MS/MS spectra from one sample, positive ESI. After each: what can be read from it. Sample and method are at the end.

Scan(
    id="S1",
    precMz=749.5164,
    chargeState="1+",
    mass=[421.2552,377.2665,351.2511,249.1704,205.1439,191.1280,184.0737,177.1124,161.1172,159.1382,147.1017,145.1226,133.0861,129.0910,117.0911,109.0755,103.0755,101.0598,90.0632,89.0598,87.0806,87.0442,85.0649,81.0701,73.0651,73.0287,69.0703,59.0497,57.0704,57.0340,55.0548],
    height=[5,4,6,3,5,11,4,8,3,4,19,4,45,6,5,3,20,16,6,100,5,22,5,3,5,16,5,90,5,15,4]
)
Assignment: Low-mass fragments fit 147.1017 C7H15O3+, 129.0910 C7H13O2+, 103.0755 C5H11O2+, 101.0598 C5H9O2+, 89.0598 C4H9O2+, 87.0806 C5H11O+, 87.0442 C4H7O2+, 73.0287 C3H5O2+, 69.0703 C5H9+, 59.0497 C3H7O+, 57.0704 C4H9+, 57.0340 C3H5O+. Possible markers: 89.0598 (polyethylene glycol unit). Ranked ion formulas (unconfirmed): C38H73N2O12+ 0.39. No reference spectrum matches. RT 7.1 min.

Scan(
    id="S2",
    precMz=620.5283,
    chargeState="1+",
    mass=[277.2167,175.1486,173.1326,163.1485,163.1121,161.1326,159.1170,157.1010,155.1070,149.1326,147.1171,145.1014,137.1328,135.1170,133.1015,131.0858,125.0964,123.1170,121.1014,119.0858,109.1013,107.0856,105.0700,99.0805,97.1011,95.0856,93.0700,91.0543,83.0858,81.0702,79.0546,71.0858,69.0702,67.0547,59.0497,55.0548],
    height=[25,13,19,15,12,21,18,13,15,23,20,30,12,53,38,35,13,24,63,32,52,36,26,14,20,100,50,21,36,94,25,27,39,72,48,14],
    annotation=["C18H29O2+","C13H19+","C13H17+","C12H19+","C11H15O+","C12H17+","C12H15+","C12H13+","C9H15O2+","C11H17+","C11H15+","C11H13+","C10H17+","","","C10H11+","C8H13O+","C9H15+","","C9H11+","C8H13+","C8H11+","C8H9+","C6H11O+","C7H13+","C7H11+","C7H9+","C7H7+","C6H11+","C6H9+","C6H7+","C5H11+","C5H9+","C5H7+","C3H7O+","C4H7+"]
)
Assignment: Tentative composition C38H70NO5+. RT 7.1 min.

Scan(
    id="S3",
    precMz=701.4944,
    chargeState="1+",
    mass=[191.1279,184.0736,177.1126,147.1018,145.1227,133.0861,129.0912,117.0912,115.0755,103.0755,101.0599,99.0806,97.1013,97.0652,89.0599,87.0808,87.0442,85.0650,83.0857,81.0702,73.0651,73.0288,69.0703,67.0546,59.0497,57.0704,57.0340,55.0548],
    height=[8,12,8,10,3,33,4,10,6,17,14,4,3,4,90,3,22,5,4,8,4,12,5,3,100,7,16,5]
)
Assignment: Low-mass fragments fit 147.1018 C7H15O3+, 117.0912 C6H13O2+, 115.0755 C6H11O2+, 103.0755 C5H11O2+, 101.0599 C5H9O2+, 89.0599 C4H9O2+, 87.0442 C4H7O2+, 81.0702 C6H9+, 73.0288 C3H5O2+, 59.0497 C3H7O+, 57.0704 C4H9+, 57.0340 C3H5O+, 55.0548 C4H7+. Possible markers: 89.0599 (polyethylene glycol unit). Ranked ion formulas (unconfirmed): C37H69N2O10+ 0.10. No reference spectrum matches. RT 7.1 min.

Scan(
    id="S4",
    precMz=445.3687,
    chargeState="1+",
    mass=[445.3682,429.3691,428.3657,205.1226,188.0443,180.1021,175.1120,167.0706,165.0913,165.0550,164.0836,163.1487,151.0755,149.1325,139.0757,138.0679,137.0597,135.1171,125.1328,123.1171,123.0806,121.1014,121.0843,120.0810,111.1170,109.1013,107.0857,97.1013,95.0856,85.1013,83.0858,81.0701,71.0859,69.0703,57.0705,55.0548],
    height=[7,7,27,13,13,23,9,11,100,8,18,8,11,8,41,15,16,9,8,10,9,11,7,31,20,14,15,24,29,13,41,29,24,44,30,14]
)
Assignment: Ranked ion formulas (unconfirmed): C29H49O3+ 0.68. Under C29H49O3+: fragment formulas: 205.1226 C13H17O2+, 175.1120 C12H15O+, 167.0706 C9H11O3+, 165.0913 C10H13O2+, 165.0550 C9H9O3+, 163.1487 C12H19+, 151.0755 C9H11O2+, 149.1325 C11H17+, 139.0757 C8H11O2+, 137.0597 C8H9O2+, 125.1328 C9H17+, 123.1171 C9H15+, 123.0806 C8H11O+, 111.1170 C8H15+, 109.1013 C8H13+, 107.0857 C8H11+, 97.1013 C7H13+, 95.0856 C7H11+, 85.1013 C6H13+, 83.0858 C6H11+, 81.0701 C6H9+, 71.0859 C5H11+, 69.0703 C5H9+, 57.0705 C4H9+, 55.0548 C4H7+. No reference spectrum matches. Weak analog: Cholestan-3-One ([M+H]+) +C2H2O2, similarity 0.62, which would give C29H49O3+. RT 7.2 min.

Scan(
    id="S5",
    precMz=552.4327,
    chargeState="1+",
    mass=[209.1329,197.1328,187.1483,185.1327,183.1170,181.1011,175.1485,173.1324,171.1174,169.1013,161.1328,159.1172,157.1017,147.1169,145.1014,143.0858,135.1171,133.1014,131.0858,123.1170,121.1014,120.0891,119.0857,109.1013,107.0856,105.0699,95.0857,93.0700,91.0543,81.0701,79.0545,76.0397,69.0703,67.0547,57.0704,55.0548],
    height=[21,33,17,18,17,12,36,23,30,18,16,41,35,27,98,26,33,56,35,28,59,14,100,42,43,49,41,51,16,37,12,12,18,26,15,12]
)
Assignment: Low-mass fragments fit 173.1324 C13H17+, 171.1174 C13H15+, 169.1013 C13H13+, 161.1328 C12H17+, 159.1172 C12H15+, 157.1017 C12H13+, 147.1169 C11H15+, 145.1014 C11H13+, 143.0858 C11H11+, 131.0858 C10H11+, 123.1170 C9H15+, 119.0857 C9H11+, 109.1013 C8H13+, 107.0856 C8H11+, 105.0699 C8H9+, 95.0857 C7H11+, 93.0700 C7H9+, 91.0543 C7H7+, 81.0701 C6H9+, 79.0545 C6H7+, 76.0397 C2H6NO2+, 69.0703 C5H9+, 67.0547 C5H7+, 57.0704 C4H9+. Possible markers: 91.0543 (benzyl or tropylium). No formula scored well. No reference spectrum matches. RT 7.2 min.

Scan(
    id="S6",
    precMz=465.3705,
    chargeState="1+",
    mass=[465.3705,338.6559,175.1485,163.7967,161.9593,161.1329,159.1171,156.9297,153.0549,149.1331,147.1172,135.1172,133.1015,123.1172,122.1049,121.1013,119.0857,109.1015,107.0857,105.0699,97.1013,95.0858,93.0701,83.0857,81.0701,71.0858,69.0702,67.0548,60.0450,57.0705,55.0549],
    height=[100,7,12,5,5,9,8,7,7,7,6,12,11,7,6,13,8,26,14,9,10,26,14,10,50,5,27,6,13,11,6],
    annotation=["precursor","","C13H19+","","","C12H17+","C12H15+","","","C11H17+","C11H15+","","","C9H15+","","","C9H11+","C8H13+","C8H11+","C8H9+","C7H13+","C7H11+","C7H9+","C6H11+","C6H9+","C5H11+","C5H9+","C5H7+","","C4H9+","C4H7+"]
)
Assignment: C30H50NaO2+; most likely C30H50O2 as [M+Na]+. No structure assigned. Class: Prenol lipids. Another ion of the same compound would help confirm this. RT 7.3 min.

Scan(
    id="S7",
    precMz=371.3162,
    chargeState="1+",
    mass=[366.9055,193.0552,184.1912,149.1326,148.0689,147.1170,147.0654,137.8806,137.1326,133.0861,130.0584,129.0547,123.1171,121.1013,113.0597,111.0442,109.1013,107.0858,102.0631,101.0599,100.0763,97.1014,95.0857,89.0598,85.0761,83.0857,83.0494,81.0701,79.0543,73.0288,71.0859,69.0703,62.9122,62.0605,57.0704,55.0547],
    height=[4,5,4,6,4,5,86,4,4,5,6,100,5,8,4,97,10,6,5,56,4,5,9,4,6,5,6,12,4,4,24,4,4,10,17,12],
    annotation=["","","","C11H17+","","C11H15+","C6H11O4+","","","","","C6H9O3+","C9H15+","","","C6H7O2+","C8H13+","C8H11+","","C5H9O2+","","C7H13+","C7H11+","","","C6H11+","C5H7O+","C6H9+","C6H7+","C3H5O2+","C5H11+","C5H9+","","","C4H9+","C4H7+"]
)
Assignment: [M+H]+ of C22H42O4, probably Di(2-ethylhexyl) adipate, CCCCC(CC)COC(=O)CCCCC(=O)OCC(CC)CCCC. Class: Fatty Acyls. RT 7.4 min.
Candidates for C22H42O4 [M+H]+, with the chance of each: Di(2-ethylhexyl) adipate, CCCCC(CC)COC(=O)CCCCC(=O)OCC(CC)CCCC (86%); other (14%)

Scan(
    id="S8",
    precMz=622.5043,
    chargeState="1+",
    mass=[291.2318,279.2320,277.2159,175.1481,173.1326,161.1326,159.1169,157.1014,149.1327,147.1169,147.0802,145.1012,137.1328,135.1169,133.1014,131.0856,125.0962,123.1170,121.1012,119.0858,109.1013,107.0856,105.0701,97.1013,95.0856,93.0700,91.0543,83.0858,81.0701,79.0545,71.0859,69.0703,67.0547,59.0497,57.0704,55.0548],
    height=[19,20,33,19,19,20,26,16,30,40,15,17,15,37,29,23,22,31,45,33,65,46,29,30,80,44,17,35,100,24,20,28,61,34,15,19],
    annotation=["C19H31O2+","C18H31O2+","C18H29O2+","C13H19+","C13H17+","C12H17+","C12H15+","C12H13+","C11H17+","C11H15+","C10H11O+","C11H13+","C10H17+","","","C10H11+","C8H13O+","C9H15+","","C9H11+","C8H13+","C8H11+","C8H9+","C7H13+","C7H11+","C7H9+","C7H7+","C6H11+","C6H9+","C6H7+","C5H11+","C5H9+","C5H7+","C3H7O+","C4H9+","C4H7+"]
)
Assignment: Tentative composition C37H68NO6+. RT 7.4 min.
Candidates for C37H64O6 [M+NH4]+, with the chance of each: CCCCCC1OC1CC=CCCCCCCCC(=O)OCOC(=O)CCCCCCCC=CCC1OC1CCCCC (10%); CCCCCCCCCCC(O)C1CCC(C2CCC(C3CCC(CCCCCCCCCC4=CC(C)OC4=O)O3)O2)O1 (4%); Chamuvarinin, CCCCCCC1CCCC(C2CCC(C3CCC(C(O)CCCCCCCCCCCCC4=CC(C)OC4=O)O3)O2)O1 (4%); CCCCCCCCCCC(O)C1CCC(C2CCC(C(O)CCCCCCCCCC=CCC3=CC(C)OC3=O)O2)O1 (4%); CCCCCCCCCCCCC(O)C1CCC(C2CCC(CC=CCCCCCCC(O)CC3=CC(C)OC3=O)O2)O1 (3%); other (75%)

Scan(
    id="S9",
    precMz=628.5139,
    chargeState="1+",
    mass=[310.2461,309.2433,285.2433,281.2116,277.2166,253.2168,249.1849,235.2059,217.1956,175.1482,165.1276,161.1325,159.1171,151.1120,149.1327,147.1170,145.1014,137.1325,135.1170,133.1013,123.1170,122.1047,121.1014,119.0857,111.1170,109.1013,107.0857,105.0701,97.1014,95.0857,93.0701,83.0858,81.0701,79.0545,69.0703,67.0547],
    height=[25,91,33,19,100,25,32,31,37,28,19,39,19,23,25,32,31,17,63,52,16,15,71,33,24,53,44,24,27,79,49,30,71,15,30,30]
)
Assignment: Low-mass fragments fit 165.1276 C11H17O+, 161.1325 C12H17+, 159.1171 C12H15+, 151.1120 C10H15O+, 149.1327 C11H17+, 147.1170 C11H15+, 145.1014 C11H13+, 137.1325 C10H17+, 123.1170 C9H15+, 119.0857 C9H11+, 111.1170 C8H15+, 109.1013 C8H13+, 107.0857 C8H11+, 105.0701 C8H9+, 97.1014 C7H13+, 95.0857 C7H11+, 93.0701 C7H9+, 83.0858 C6H11+, 81.0701 C6H9+, 79.0545 C6H7+, 69.0703 C5H9+, 67.0547 C5H7+. Ranked ion formulas (unconfirmed): C36H70NO7+ 0.44. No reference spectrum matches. RT 7.5 min.

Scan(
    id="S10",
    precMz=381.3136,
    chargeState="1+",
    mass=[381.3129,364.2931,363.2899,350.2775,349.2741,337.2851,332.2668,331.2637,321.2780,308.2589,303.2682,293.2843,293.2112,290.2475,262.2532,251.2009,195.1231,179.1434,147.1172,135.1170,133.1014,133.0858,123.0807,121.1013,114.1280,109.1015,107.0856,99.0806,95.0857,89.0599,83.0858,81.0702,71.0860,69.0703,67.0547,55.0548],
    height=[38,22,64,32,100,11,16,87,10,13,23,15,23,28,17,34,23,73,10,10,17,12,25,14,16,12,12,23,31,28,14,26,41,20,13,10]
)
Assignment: Low-mass fragments fit 147.1172 C11H15+, 123.0807 C8H11O+, 114.1280 C7H16N+, 109.1015 C8H13+, 107.0856 C8H11+, 99.0806 C6H11O+, 95.0857 C7H11+, 89.0599 C4H9O2+, 83.0858 C6H11+, 81.0702 C6H9+, 71.0860 C5H11+, 69.0703 C5H9+, 67.0547 C5H7+. Possible markers: 89.0599 (polyethylene glycol unit). No formula scored well. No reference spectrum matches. RT 7.5 min.

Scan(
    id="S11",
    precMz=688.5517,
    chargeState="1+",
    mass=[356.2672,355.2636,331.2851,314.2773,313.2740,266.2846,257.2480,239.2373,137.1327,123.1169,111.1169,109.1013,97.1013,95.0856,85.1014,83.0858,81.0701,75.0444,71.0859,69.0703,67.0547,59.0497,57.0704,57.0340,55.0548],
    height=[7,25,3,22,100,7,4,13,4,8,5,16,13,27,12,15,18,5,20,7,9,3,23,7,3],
    annotation=["","C24H35O2+","","","C19H37O3+","C18H36N+","","C16H31O+","C10H17+","C9H15+","C8H15+","C8H13+","C7H13+","C7H11+","C6H13+","C6H11+","C6H9+","C3H7O2+","C5H11+","C5H9+","C5H7+","","C4H9+","C3H5O+",""]
)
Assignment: Tentatively cholic acid-C18:2, CCCCCC=CCC=CCCCCCCCC(=O)OC1CCC2(C)C(C1)CC(O)C1C2CC(O)C2(C)C(C(C)CCC(=O)O)CCC12 or a related isomer (C42H70O6, [M+NH4]+). This scan alone may not settle the call. RT 7.6 min.
Candidates for C42H70O6 [M+NH4]+, with the chance of each: cholic acid-C18:2, CCCCCC=CCC=CCCCCCCCC(=O)OC1CCC2(C)C(C1)CC(O)C1C2CC(O)C2(C)C(C(C)CCC(=O)O)CCC12 (66%); other (34%)

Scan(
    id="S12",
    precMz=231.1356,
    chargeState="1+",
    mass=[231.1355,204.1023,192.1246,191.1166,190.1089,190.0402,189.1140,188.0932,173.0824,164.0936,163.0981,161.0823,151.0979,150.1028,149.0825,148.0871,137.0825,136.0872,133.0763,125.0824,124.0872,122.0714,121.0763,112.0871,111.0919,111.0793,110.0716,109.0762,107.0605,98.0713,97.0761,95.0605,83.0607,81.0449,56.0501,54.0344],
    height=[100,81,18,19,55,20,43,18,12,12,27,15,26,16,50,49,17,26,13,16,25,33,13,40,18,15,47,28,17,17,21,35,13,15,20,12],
    annotation=["precursor","","C9H14N5+ loss of C2HN","C9H13N5+•","C9H12N5+ loss of C2H3N","","C10H13N4+ loss of CH2N2","C9H10N5+ loss of C2H5N","C9H9N4+ loss of C2H6N2","C7H10N5+ loss of C4H5N","C8H11N4+ loss of C3H4N2","C8H9N4+ loss of C3H6N2","C7H11N4+ loss of C4H4N2","C8H12N3+ loss of C3H3N3","C7H9N4+ loss of C4H6N2","C8H10N3+ loss of C3H5N3","C6H9N4+ loss of C5H6N2","C7H10N3+ loss of C4H5N3","C8H9N2+ loss of C3H6N4","C5H9N4+ loss of C6H6N2","C6H10N3+ loss of C5H5N3","C6H8N3+ loss of C5H7N3","C7H9N2+ loss of C4H6N4","C5H10N3+ loss of C6H5N3","C6H11N2+ loss of C5H4N4","","C5H8N3+ loss of C6H7N3","C6H9N2+ loss of C5H6N4","C6H7N2+ loss of C5H8N4","C4H8N3+ loss of C7H7N3","C5H9N2+ loss of C6H6N4","C5H7N2+ loss of C6H8N4","C4H7N2+ loss of C7H8N4","C4H5N2+ loss of C7H10N4","C3H6N+ loss of C8H9N5","C3H4N+ loss of C8H11N5"]
)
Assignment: Composition C11H15N6+; not identified further. Another ion of the same compound would help confirm this. RT 7.7 min.

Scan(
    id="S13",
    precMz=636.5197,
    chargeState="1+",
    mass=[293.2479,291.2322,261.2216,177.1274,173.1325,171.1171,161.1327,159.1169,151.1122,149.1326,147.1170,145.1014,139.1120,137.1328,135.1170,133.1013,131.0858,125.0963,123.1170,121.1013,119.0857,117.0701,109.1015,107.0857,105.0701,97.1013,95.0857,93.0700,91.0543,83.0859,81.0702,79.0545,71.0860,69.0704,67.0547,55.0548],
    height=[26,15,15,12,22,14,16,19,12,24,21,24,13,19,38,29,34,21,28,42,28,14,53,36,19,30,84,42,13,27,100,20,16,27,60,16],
    annotation=["C19H33O2+","C19H31O2+","C18H29O+","C12H17O+","C13H17+","C13H15+","C12H17+","C12H15+","C10H15O+","C11H17+","C11H15+","C11H13+","C9H15O+","C10H17+","","","C10H11+","C8H13O+","C9H15+","","C9H11+","C9H9+","C8H13+","C8H11+","C8H9+","C7H13+","C7H11+","C7H9+","C7H7+","C6H11+","C6H9+","C6H7+","C5H11+","C5H9+","C5H7+","C4H7+"]
)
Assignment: C38H70NO6+; most likely C38H66O6 as [M+NH4]+. No structure assigned. RT 7.7 min.

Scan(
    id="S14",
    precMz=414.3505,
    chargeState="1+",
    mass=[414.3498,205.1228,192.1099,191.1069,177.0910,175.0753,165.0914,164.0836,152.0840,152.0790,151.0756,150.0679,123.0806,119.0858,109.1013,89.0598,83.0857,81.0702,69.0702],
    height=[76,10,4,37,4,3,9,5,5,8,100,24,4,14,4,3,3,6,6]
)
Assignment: Low-mass fragments fit 165.0914 C10H13O2+, 151.0756 C9H11O2+, 119.0858 C9H11+, 81.0702 C6H9+, 69.0702 C5H9+. No formula scored well. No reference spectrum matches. RT 7.8 min.

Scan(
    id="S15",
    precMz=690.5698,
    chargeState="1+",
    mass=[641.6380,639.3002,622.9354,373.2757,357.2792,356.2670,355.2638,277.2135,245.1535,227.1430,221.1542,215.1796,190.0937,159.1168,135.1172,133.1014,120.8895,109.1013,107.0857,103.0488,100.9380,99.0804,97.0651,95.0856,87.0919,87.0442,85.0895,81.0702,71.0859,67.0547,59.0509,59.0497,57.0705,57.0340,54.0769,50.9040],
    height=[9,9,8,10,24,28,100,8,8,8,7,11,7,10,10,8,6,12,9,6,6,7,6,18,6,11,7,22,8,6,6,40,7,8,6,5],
    annotation=["","","","","C24H37O2+","","C24H35O2+","","C16H21O2+","C16H19O+","C14H21O2+","C16H23+","","C12H15+","","","","C8H13+","C8H11+","","","C6H11O+","C6H9O+","C7H11+","","C4H7O2+","","C6H9+","C5H11+","C5H7+","","C3H7O+","C4H9+","C3H5O+","",""]
)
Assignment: Tentatively CCCCCCCCC=CCCCCCCCC(=O)OC1CCC2(C)C(C1)CC(O)C1C2CC(O)C2(C)C(C(C)CCC(=O)O)CCC12 or a related isomer (C42H72O6, [M+NH4]+). This scan alone may not settle the call. RT 7.9 min.
Candidates for C42H72O6 [M+NH4]+, with the chance of each: CCCCCCCCC=CCCCCCCCC(=O)OC1CCC2(C)C(C1)CC(O)C1C2CC(O)C2(C)C(C(C)CCC(=O)O)CCC12 (27%); other (73%)

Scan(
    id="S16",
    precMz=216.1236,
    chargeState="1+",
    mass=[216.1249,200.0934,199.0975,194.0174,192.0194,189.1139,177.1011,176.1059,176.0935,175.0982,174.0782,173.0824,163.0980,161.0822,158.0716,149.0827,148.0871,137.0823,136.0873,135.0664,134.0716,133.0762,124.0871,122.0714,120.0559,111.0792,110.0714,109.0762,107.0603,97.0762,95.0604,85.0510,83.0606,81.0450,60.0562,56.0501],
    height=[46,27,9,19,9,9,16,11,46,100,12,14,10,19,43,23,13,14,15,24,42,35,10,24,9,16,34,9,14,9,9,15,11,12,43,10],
    annotation=["precursor","C10H10N5+ loss of CH4","C11H11N4+ loss of NH3","","","C10H13N4+ loss of HCN","","C9H12N4+•","C8H10N5+ loss of C3H4","C9H11N4+ loss of C2H3N","C8H8N5+ loss of C3H6","C9H9N4+ loss of C2H5N","C8H11N4+ loss of C3H3N","C8H9N4+ loss of C3H5N","C9H8N3+ loss of C2H6N2","C7H9N4+ loss of C4H5N","C8H10N3+ loss of C3H4N2","C6H9N4+ loss of C5H5N","C7H10N3+ loss of C4H4N2","C6H7N4+ loss of C5H7N","C7H8N3+ loss of C4H6N2","C8H9N2+ loss of C3H5N3","C6H10N3+ loss of C5H4N2","C6H8N3+ loss of C5H6N2","C6H6N3+ loss of C5H8N2","","C5H8N3+ loss of C6H6N2","C6H9N2+ loss of C5H5N3","C6H7N2+ loss of C5H7N3","C5H9N2+ loss of C6H5N3","C5H7N2+ loss of C6H7N3","","C4H7N2+ loss of C7H7N3","C4H5N2+ loss of C7H9N3","","C3H6N+ loss of C8H8N4"]
)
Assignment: Tentative composition C11H14N5+. RT 8.0 min.

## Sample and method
Species: Mus musculus
MS platform: Q Exactive
Method: C18 positive mode DDA Q Exactive
Material: feces
Dataset: Maternal Infant Mouse Antibiotics
Keywords: antibiotics, milk
